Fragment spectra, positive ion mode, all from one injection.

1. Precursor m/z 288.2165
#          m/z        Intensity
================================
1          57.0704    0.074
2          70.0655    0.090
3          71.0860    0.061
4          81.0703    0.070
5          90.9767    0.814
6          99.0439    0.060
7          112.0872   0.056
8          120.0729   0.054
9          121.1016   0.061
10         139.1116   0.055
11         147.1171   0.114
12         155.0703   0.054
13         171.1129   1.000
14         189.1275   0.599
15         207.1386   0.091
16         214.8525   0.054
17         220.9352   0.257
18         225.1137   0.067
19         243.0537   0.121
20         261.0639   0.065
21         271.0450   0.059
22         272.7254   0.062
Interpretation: Tentative composition C15H30NO4+. A better scan would help confirm this. Some main peaks are unassigned, so the spectrum may be mixed. It comes off at 79 s.

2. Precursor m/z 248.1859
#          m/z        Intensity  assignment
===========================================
1          58.0656    0.186
2          70.0655    0.227
3          81.0700    0.148      C6H9+ (loss of C6H17NO4)
4          85.0650    0.556      C5H9O+ (loss of C7H17NO3)
5          95.0493    0.141      C6H7O+ (loss of C6H19NO3)
6          95.0856    0.170      C7H11+ (loss of C5H15NO4)
7          99.0441    0.077      C5H7O2+ (loss of C7H19NO2)
8          107.0856   0.209      C8H11+ (loss of C4H15NO4)
9          109.0647   0.139      C7H9O+ (loss of C5H17NO3)
10         112.0869   0.136
11         121.1011   0.087      C9H13+ (loss of C3H13NO4)
12         124.0869   0.385
13         125.0960   0.173      C8H13O+ (loss of C4H13NO3)
14         149.0963   0.186      C10H13O+ (loss of C2H13NO3)
15         153.0911   0.089      C9H13O2+ (loss of C3H13NO2)
16         155.0702   0.165
17         161.0961   0.281
18         167.1069   1.000      C10H15O2+ (loss of C2H11NO2)
19         181.0840   0.085
20         185.1176   0.255      C10H17O3+ (loss of C2H9NO)
21         195.1018   0.328
22         213.1121   0.076
Interpretation: Tentative composition C12H26NO4+. Estimated probability 0.85. It comes off at 80 s.

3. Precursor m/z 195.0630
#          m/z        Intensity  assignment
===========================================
1          58.0656    0.235
2          73.0287    0.171      C3H5O2+ (loss of C5H7NaO2)
3          89.0598    1.000      C4H9O2+ (loss of C4H3NaO2)
4          90.0631    0.047
5          93.0700    0.181      C7H9+ (loss of CH3NaO4)
6          107.0491   0.071      C7H7O+ (loss of CH5NaO3)
7          107.0702   0.074      C4H11O3+ (loss of C4HNaO)
8          107.0854   0.082
9          109.0647   0.043      C7H9O+ (loss of CH3NaO3)
10         113.9638   0.061
11         133.0860   0.236
12         135.0440   0.549      C8H7O2+ (loss of H5NaO2)
13         135.0802   0.084
14         136.0475   0.067
15         137.0595   0.074      C8H9O2+ (loss of H3NaO2)
16         138.0660   0.053
17         149.0121   0.077
18         149.0962   0.074
19         151.0969   0.053
20         172.9775   0.041
21         177.0915   0.053
22         195.0627   0.585      C8H12NaO4+ precursor
Interpretation: Tentative composition C8H12NaO4+. Estimated probability 0.79. It comes off at 81 s.

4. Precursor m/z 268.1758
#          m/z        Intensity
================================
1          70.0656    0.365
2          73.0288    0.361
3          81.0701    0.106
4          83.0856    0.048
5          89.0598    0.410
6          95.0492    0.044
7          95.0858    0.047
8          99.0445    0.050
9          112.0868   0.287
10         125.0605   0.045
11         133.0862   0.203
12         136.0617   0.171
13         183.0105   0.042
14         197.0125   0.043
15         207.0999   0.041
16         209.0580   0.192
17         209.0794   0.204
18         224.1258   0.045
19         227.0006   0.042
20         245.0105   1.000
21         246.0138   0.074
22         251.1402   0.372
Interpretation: The ion is C11H26NO6+. A better scan would help confirm this. It comes off at 81 s.

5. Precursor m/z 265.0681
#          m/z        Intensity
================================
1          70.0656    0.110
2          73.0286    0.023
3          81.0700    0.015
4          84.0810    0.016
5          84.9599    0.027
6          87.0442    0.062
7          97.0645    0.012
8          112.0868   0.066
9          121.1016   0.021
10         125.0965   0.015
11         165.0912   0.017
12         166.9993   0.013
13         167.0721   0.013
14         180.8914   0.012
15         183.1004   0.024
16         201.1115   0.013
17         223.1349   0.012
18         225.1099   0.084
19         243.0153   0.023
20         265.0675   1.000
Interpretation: By mass alone: 125.0965 C8H13O+, 112.0868 C5H10N3+, 87.0442 C4H7O2+, 84.0810 C5H10N+, 81.0700 C6H9+, 73.0286 C3H5O2+, 70.0656 C4H8N+. Possible markers: 70.0656 (proline immonium). It comes off at 82 s.

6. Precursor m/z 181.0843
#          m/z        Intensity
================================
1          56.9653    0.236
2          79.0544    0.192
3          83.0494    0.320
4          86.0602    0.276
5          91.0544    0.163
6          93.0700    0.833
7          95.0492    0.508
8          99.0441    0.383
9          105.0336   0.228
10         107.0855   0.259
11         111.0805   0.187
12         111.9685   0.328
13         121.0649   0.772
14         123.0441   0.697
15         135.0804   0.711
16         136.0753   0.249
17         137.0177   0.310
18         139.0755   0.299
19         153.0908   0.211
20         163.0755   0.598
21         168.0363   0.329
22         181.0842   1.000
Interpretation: Tentative composition C8H14NaO3+. A better scan would help confirm this. It comes off at 82 s.

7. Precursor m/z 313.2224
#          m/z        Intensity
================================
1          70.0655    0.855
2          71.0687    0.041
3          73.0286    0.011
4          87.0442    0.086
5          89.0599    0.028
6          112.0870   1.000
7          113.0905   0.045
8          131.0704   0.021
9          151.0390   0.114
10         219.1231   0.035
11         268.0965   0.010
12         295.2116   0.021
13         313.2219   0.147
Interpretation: Candidate ion formulas, none certain: C15H29N4O3+ (82% of fragment height). Top candidate: [M+H]+ of C15H28N4O3. If C15H29N4O3+: fragments: 151.0390 C8H7O3+, 112.0870 C5H10N3+, 87.0442 C4H7O2+, 70.0655 C4H8N+. It comes off at 82 s.

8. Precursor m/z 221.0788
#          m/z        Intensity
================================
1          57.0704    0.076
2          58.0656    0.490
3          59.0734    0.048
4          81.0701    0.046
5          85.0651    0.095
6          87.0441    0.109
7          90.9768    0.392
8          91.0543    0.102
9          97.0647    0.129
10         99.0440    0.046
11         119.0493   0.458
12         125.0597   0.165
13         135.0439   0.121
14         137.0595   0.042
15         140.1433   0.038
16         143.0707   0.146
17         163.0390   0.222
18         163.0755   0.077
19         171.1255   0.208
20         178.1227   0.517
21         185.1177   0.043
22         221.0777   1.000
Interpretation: Likely formula C10H14O4 ([M+Na]+, ion C10H14NaO4+). It comes off at 83 s.

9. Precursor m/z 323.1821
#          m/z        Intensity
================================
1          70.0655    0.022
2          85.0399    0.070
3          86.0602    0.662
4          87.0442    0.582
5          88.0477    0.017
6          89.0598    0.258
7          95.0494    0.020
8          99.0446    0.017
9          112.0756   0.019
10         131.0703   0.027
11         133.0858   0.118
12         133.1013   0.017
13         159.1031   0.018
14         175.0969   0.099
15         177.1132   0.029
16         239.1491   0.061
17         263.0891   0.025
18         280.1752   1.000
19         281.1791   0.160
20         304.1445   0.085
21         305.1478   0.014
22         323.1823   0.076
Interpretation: Precursor loses HNCO to 280.1752. By mass alone: 89.0598 C4H9O2+, 87.0442 C4H7O2+, 86.0602 C4H8NO+, 85.0399 C3H5N2O+. Possible markers: 89.0598 (polyethylene glycol unit). Candidate ion formulas, none certain: C13H27N2O7+ (83% of fragment height). It comes off at 83 s.

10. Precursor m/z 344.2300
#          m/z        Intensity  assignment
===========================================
1          70.0655    0.071
2          73.0287    0.028
3          87.0442    0.907      C4H7O2+
4          88.0477    0.055
5          89.0599    0.330      C4H9O2+ (piece *CCOCCO)
6          97.0284    0.031
7          105.0336   0.745      C7H5O+
8          106.0371   0.031
9          112.0869   0.079
10         131.0704   0.107      C6H11O3+
11         133.0859   0.187      C6H13O3+ (piece *CCOCCOCCO)
12         137.0597   0.058      C8H9O2+
13         140.0687   0.021
14         157.0853   0.023
15         163.0755   1.000      C10H11O2+ (loss of C4H23NO6)
16         164.0789   0.162
17         175.0967   0.406      C8H15O4+ (loss of C6H19NO4)
18         181.0501   0.101
19         182.0275   0.034
20         263.1486   0.148      C12H23O6+ (loss of C2H11NO2)
21         326.2189   0.029
22         327.2018   0.082      C14H31O8+ (loss of NH3)
Interpretation: [M+NH4]+ of C14H30O8, probably heptaethylene glycol, OCCOCCOCCOCCOCCOCCOCCO. Likely class: Organooxygen compounds. Estimated probability 0.73. It comes off at 84 s.
Chance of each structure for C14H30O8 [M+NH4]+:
heptaethylene glycol, OCCOCCOCCOCCOCCOCCOCCO, p=0.73
not listed, p=0.27

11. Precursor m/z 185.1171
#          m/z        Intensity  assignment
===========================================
1          81.0701    0.224      C6H9+ (loss of C4H8O3)
2          84.0445    0.152
3          84.9599    1.000
4          85.0649    0.811      C5H9O+ (loss of C5H8O2)
5          93.0699    0.143      C7H9+ (loss of C3H8O3)
6          95.0856    0.180      C7H11+ (loss of C3H6O3)
7          97.0650    0.149      C6H9O+ (loss of C4H8O2)
8          102.9703   0.206
9          107.0856   0.504      C8H11+ (loss of C2H6O3)
10         109.0649   0.581      C7H9O+ (loss of C3H8O2)
11         111.0805   0.154      C7H11O+ (loss of C3H6O2)
12         121.1011   0.273      C9H13+ (loss of CH2O2 + H2O)
13         123.0803   0.198      C8H11O+ (loss of C2H6O2)
14         124.0839   0.195
15         125.0597   0.210      C7H9O2+ (loss of C3H8O)
16         125.0961   0.605      C8H13O+ (loss of C2H4O2)
17         126.0550   0.357
18         131.0856   0.160      C10H11+ (loss of 3 H2O)
19         139.1117   0.241      C9H15O+ (loss of CH2O2)
20         143.9968   0.256
21         149.0962   0.318      C10H13O+ (loss of 2 H2O)
22         167.1068   0.658      C10H15O2+ (loss of H2O)
Interpretation: Likely formula C10H16O3 ([M+H]+, ion C10H17O3+). Estimated probability 0.83. It comes off at 85 s.

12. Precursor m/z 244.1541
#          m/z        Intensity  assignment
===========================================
1          81.0701    0.189      C6H9+ (loss of C6H13NO4)
2          85.0284    0.279      C4H5O2+ (loss of C8H17NO2)
3          95.0492    0.444      C6H7O+ (loss of C6H15NO3)
4          99.0443    0.221      C5H7O2+ (loss of C7H15NO2)
5          102.0914   0.354
6          109.0648   0.271      C7H9O+ (loss of C5H13NO3)
7          123.0442   0.184      C7H7O2+ (loss of C5H15NO2)
8          123.0806   0.137      C8H11O+ (loss of C4H11NO3)
9          123.1169   0.145      C9H15+ (loss of C3H7NO4)
10         140.0470   0.375      C7H8O3+•
11         149.0959   0.314      C10H13O+ (loss of C2H9NO3)
12         151.0751   0.218      C9H11O2+ (loss of C3H11NO2)
13         153.0917   0.196      C9H13O2+ (loss of C3H9NO2)
14         155.0703   1.000      C8H11O3+ (loss of C4H11NO)
15         165.0548   0.167
16         181.0497   0.469
17         193.0492   0.243
18         193.1388   0.141
19         207.0657   0.225
20         215.0596   0.175
21         225.0759   0.160
22         244.1549   0.141      C12H22NO4+ precursor
Interpretation: Tentative composition C12H22NO4+. Estimated probability 0.81. It comes off at 85 s.

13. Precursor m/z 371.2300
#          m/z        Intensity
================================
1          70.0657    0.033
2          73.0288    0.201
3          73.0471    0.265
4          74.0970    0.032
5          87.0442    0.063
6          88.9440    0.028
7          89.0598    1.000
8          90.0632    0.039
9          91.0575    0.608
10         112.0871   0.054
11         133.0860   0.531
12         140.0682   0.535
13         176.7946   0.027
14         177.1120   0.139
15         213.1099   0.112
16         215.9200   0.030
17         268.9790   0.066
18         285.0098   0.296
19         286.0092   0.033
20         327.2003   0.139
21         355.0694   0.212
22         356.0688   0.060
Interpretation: [M+H]+ of C16H34O9; best candidate, uncertain: Octaethylene glycol, OCCOCCOCCOCCOCCOCCOCCOCCO. It comes off at 85 s.

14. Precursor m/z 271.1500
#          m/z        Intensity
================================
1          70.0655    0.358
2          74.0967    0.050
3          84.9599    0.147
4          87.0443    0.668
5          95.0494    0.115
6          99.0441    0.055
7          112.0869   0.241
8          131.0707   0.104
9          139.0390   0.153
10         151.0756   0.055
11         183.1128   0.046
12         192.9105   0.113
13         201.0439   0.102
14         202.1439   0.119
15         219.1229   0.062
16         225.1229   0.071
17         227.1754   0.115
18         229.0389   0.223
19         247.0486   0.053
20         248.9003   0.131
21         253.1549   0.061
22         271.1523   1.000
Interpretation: By mass alone: 112.0869 C5H10N3+, 87.0443 C4H7O2+, 74.0967 C4H12N+, 70.0655 C4H8N+. Possible markers: 70.0655 (proline immonium). It comes off at 86 s.

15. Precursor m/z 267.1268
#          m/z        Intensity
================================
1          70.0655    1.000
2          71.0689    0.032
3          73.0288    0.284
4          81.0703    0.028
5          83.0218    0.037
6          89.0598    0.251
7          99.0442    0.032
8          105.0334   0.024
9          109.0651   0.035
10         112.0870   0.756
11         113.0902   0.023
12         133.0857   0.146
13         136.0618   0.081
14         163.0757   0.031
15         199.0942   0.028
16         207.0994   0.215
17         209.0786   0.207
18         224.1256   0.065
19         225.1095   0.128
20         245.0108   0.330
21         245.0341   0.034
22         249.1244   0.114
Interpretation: By mass alone: 89.0598 C4H9O2+, 73.0288 C3H5O2+, 70.0655 C4H8N+. Possible markers: 89.0598 (polyethylene glycol unit), 70.0655 (proline immonium). It comes off at 86 s.

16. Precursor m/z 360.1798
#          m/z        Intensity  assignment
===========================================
1          70.0655    0.173
2          81.9077    0.025
3          85.0287    0.035
4          87.0443    0.051      C4H7O2+
5          102.0914   0.272
6          105.0337   0.416      C7H5O+
7          112.0871   0.137
8          123.0433   0.044      C7H7O2+
9          123.1169   0.044      C9H15+
10         137.0598   0.060      C8H9O2+
11         140.0471   0.047
12         149.0602   0.131      C9H9O2+
13         163.0755   1.000      C10H11O2+ (loss of C10H15NO3)
14         164.0788   0.105
15         199.0601   0.042      C9H11O5+ (loss of C11H15N)
16         223.1446   0.029
Interpretation: Tentative composition C20H26NO5+. Estimated probability 0.62. It comes off at 86 s.

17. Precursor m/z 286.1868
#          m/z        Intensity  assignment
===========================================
1          59.0496    0.023
2          70.0654    0.029
3          81.0702    0.010
4          87.0442    1.000      C4H7O2+ (loss of C7H21NO5)
5          88.0475    0.044
6          89.0598    0.019
7          112.0869   0.023
8          131.0704   0.180      C6H11O3+ (loss of C5H17NO4)
9          219.1228   0.227      C10H19O5+ (loss of CH9NO2)
10         220.1268   0.030
11         237.1335   0.070      C10H21O6+ (loss of CH7NO)
12         241.0754   0.020
Interpretation: Likely formula C11H24O7 ([M+NH4]+, ion C11H28NO7+). Estimated probability 0.71. It comes off at 87 s.
Chance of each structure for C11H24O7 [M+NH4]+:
COC(O)COCCOCCOCCOCCO, p=0.15
not listed, p=0.85

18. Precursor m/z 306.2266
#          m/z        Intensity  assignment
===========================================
1          70.0656    0.051
2          81.0702    0.039
3          83.0492    0.069      C5H7O+
4          87.0442    0.196      C4H7O2+
5          95.0491    0.640      C6H7O+
6          99.0442    0.125      C5H7O2+
7          109.0649   0.132      C7H9O+ (loss of C8H23NO4)
8          123.0810   0.046      C8H11O+ (loss of C7H21NO4)
9          127.0393   0.045      C6H7O3+ (loss of C9H25NO2)
10         141.0912   0.062      C8H13O2+ (loss of C7H19NO3)
11         147.1166   0.040
12         149.0964   0.203      C10H13O+ (loss of C5H19NO4)
13         153.0912   1.000      C9H13O2+ (loss of C6H19NO3)
14         154.0941   0.065
15         167.1073   0.063      C10H15O2+ (loss of C5H17NO3)
16         171.1013   0.143
17         200.1278   0.052
18         207.1371   0.286      C13H19O2+ (loss of C2H13NO3)
19         225.1490   0.450      C13H21O3+ (loss of C2H11NO2)
20         243.1591   0.208      C13H23O4+ (loss of C2H9NO)
21         261.1695   0.077      C13H25O5+ (loss of C2H7N)
22         273.0939   0.051
Interpretation: Tentative composition C15H32NO5+. Estimated probability 0.69. It comes off at 87 s.

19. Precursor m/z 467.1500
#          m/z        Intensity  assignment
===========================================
1          61.0578    0.016
2          73.0289    0.017      C3H5O2+
3          115.0389   0.016      C5H7O3+
4          123.0429   0.017
5          139.0393   0.024      C7H7O3+
6          155.0704   0.141      C8H11O3+
7          160.9818   0.016
8          185.0425   0.073      C6H10NaO5+
9          222.7628   0.016
10         267.1222   0.020      C14H19O5+
11         304.0917   0.063      C14H17NaO6+•
12         305.0974   0.120
13         349.4029   0.017
14         467.1527   1.000      C20H28NaO11+ precursor
Interpretation: Tentative composition C20H28NaO11+. A better scan would help confirm this. Estimated probability 0.82. It comes off at 87 s.
Chance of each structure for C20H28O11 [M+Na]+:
C=CC1C(OC2OC(CO)C(O)C(O)C2O)OC=C(C(=O)OC)C1C=CCC(=O)OC, p=0.10
not listed, p=0.90

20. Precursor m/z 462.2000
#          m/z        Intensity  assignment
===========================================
1          69.0339    0.229      C4H5O+
2          81.0339    0.253      C5H5O+
3          85.0286    0.080      C4H5O2+
4          99.0441    0.215      C5H7O2+
5          129.0547   1.000      C6H9O3+
6          130.0583   0.033
7          133.0650   0.123      C9H9O+
8          159.0806   0.045      C11H11O+
9          167.0703   0.398      C9H11O3+
10         168.0742   0.031
11         173.0597   0.099      C11H9O2+
12         180.0864   0.040
13         187.0750   0.123      C12H11O2+
14         193.0862   0.044      C11H13O3+
15         205.0857   0.213      C12H13O3+
16         219.1019   0.094      C13H15O3+
17         235.0964   0.336      C13H15O4+
18         236.1003   0.028
19         247.0962   0.136      C14H15O4+
20         265.1070   0.361      C14H17O5+ (loss of C6H15NO6)
21         266.1109   0.028
22         283.1180   0.049      C14H19O6+ (loss of C6H13NO5)
Interpretation: Likely formula C20H28O11 ([M+NH4]+, ion C20H32NO11+). Estimated probability 0.81. It comes off at 87 s.

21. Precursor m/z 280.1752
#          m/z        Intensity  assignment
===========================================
1          57.0705    0.124      C4H9+
2          58.0655    0.047      C3H8N+
3          70.0655    0.056      C4H8N+
4          86.0602    0.581      C4H8NO+ (loss of C8H18O5)
5          87.0443    1.000      C4H7O2+ (loss of C8H19NO4)
6          89.0597    0.192      C4H9O2+ (loss of C8H17NO4)
7          98.9755    0.050
8          99.0442    0.053      C5H7O2+ (loss of C7H19NO4)
9          101.0597   0.051      C5H9O2+ (loss of C7H17NO4)
10         111.0806   0.057      C7H11O+ (loss of C5H15NO5)
11         123.0438   0.048      C7H7O2+ (loss of C5H19NO4)
12         123.0804   0.052      C8H11O+ (loss of C4H15NO5)
13         124.0870   0.051
14         131.0706   0.056      C6H11O3+ (loss of C6H15NO3)
15         149.0235   0.474
16         150.0266   0.052
17         175.0963   0.074      C8H15O4+ (loss of C4H11NO2)
18         191.0710   0.063
19         199.1328   0.065      C11H19O3+ (loss of CH7NO3)
20         223.0953   0.075
21         261.0666   0.052
22         280.1782   0.378      C12H26NO6+ precursor
Interpretation: Tentative composition C12H26NO6+. This ion alone may not settle the call. Estimated probability 0.76. It comes off at 87 s.

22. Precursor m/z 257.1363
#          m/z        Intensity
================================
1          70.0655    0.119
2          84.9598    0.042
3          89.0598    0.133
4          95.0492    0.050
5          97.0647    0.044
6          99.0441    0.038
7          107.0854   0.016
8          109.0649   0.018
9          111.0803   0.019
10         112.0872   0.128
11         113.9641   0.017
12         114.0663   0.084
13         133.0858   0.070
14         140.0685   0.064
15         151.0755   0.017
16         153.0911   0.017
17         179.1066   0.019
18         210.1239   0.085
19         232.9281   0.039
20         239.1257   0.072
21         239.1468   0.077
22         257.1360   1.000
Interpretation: Precursor loses H2O to 239.1257. By mass alone: 107.0854 C8H11+, 89.0598 C4H9O2+, 70.0655 C4H8N+. Possible markers: 89.0598 (polyethylene glycol unit), 70.0655 (proline immonium). It comes off at 88 s.

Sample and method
Sample origin: Homo sapiens
Mass spectrometer: Q Exactive
Time: day 0
Material: oral cavity swab
Extract: ethanol-water (9:1)
Method: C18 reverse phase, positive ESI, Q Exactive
Keywords: SEED, untargeted metabolomics, fecal
